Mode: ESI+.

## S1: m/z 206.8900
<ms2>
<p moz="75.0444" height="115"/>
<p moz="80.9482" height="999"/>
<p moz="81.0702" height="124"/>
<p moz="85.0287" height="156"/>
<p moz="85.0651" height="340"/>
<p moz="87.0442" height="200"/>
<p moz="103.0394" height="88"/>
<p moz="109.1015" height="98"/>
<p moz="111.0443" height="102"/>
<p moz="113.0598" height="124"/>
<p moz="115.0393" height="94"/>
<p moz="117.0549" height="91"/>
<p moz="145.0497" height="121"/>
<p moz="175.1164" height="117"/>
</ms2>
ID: Not annotated. Eluted at 0.6 min.

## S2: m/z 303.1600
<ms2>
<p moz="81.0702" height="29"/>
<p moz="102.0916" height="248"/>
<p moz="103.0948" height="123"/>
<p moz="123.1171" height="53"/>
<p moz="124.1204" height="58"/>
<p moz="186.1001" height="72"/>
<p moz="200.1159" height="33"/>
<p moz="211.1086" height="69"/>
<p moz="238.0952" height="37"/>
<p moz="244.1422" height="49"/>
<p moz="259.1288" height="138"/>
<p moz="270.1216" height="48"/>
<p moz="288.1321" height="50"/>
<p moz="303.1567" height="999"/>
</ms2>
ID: Low-mass fragments fit 123.1171 C9H15+, 102.0916 C5H12NO+, 81.0702 C6H9+. Eluted at 0.7 min.

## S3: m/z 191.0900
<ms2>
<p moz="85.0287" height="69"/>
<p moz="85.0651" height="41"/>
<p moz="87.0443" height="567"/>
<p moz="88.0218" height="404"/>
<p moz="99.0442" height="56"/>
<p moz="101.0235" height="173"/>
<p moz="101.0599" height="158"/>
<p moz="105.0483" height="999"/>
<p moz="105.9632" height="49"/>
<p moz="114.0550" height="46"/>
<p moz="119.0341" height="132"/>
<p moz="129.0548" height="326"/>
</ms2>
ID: Low-mass fragments fit 129.0548 C6H9O3+, 119.0341 C4H7O4+, 101.0599 C5H9O2+, 101.0235 C4H5O3+, 99.0442 C5H7O2+, 87.0443 C4H7O2+, 85.0287 C4H5O2+. Eluted at 0.7 min.

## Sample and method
Source given for the study: environmental samples
Acquired on: Q Exactive
Extract: solid-phase extraction (PPL)
Material: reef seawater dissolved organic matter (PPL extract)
Setting: coral reef, Moorea
Project: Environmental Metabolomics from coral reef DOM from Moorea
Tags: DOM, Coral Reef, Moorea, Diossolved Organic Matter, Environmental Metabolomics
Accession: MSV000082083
